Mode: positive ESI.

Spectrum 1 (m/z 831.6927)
strong (>30%): 184.0735 [C5H15NO4P+]
medium (5-30%): 104.9484 181.0868 [C10H13O3+] 186.0802 202.9008 276.9308 296.8602 419.1296 577.5200 578.5140 [C36H68NO4+] 592.7916 617.0252 620.3329 641.3264 679.0105 684.8399 689.6654 [C41H90N2O3P+] 704.6868 713.9888 717.9886 733.3515 741.0154 747.4850 751.8718 783.0501 793.0163 830.0485 831.6924 [C47H96N2O7P+ precursor]
Annotation: Tentatively the lipid SM 42:0;O4 (C47H97N2O8P, [M+H-H2O]+). tR 6.2 min.

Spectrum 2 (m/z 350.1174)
strong (>30%): 114.0383 [C5H8NS+] 160.0431 [C6H10NO2S+]
medium (5-30%): 76.9802 82.9809 [H3O3S+] 85.0397 [C3H5N2O+] 87.0259 [C4H7S+] 98.0580 102.0906 [C5H12NO+] 103.9428 115.0370 116.0327 118.0653 [C8H8N+] 128.0466 131.0042 142.0453 143.0920 146.0638 [C6H12NOS+] 149.0130 161.0449 162.0406 165.0553 [C9H9O3+] 166.9762 173.0725 [C10H9N2O+] 185.0485 202.1117 244.9913 249.0778 309.1257
Annotation: [M+H]+ of C16H19N3O4S; a weak lead is Ampicillin, CC1(C)SC2C(NC(=O)C(N)c3ccccc3)C(=O)N2C1C(=O)O or something close to it. tR 3.5 min.
Ranked candidates for C16H19N3O4S [M+H]+: Ampicillin, CC1(C)SC2C(NC(=O)C(N)c3ccccc3)C(=O)N2C1C(=O)O (0.56) | other (0.44)

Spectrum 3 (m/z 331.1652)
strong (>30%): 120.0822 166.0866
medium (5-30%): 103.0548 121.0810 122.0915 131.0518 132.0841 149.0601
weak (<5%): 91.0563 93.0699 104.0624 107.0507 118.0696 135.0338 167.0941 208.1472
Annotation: Composition C18H23N2O4+; not identified further. This scan alone may not settle the call. tR 0.8 min.

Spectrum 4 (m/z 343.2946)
strong (>30%): 240.2336 [C15H30NO+] 241.2338
medium (5-30%): 81.0707 [C6H9+] 95.0831 123.1216 137.8176 164.9328 176.9035 183.1753 [C12H23O+] 202.1144 207.9751 228.1205 228.7725 235.1696 240.1739 240.8892 242.9235
weak (<5%): 240.9540 242.2418
Annotation: Composition C19H39N2O3+; not identified further. Class: Carboxylic acids and derivatives. This scan alone may not settle the call. tR 5.4 min.

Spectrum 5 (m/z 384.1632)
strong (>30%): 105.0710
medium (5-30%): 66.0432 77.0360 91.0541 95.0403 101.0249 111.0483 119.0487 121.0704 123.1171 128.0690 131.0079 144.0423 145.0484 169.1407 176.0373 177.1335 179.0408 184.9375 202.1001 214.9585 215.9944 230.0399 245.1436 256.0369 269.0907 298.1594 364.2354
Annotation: By mass alone: 123.1171 C9H15+, 105.0710 C8H9+, 91.0541 C7H7+. tR 5.6 min.

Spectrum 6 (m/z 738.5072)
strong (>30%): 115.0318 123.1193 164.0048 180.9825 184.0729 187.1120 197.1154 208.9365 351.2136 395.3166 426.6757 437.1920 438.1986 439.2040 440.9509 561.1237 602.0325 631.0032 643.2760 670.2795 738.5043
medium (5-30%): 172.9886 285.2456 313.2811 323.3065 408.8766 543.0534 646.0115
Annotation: Tentative composition C41H73NO8P+. tR 6.2 min.

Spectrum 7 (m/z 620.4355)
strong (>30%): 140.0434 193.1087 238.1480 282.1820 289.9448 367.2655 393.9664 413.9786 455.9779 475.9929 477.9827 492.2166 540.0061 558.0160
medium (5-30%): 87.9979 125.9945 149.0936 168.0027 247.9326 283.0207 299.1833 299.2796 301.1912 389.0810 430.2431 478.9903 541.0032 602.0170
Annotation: Tentative composition C32H62NO10+. The call may need more than this one scan. Much of the strong signal is not assigned to this ion. tR 6.9 min.

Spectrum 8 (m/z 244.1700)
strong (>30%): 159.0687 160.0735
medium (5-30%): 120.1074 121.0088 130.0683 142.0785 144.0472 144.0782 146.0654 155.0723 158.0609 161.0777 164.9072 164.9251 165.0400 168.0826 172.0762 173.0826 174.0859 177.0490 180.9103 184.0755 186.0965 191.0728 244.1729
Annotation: Ion C16H22NO+, likely [M+H]+ of C16H21NO; structure open. Much of the strong signal is not assigned to this ion. tR 5.4 min.

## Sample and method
Source given for the study: Homo sapiens
Acquired on: maXis
Preparation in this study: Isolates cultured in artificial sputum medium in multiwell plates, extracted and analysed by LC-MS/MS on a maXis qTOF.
Material: culture
Medium: artificial sputum medium
Project: CF Strains ASM Media
Tags: Cystic Fibrosis, isolates, pathogen
Repository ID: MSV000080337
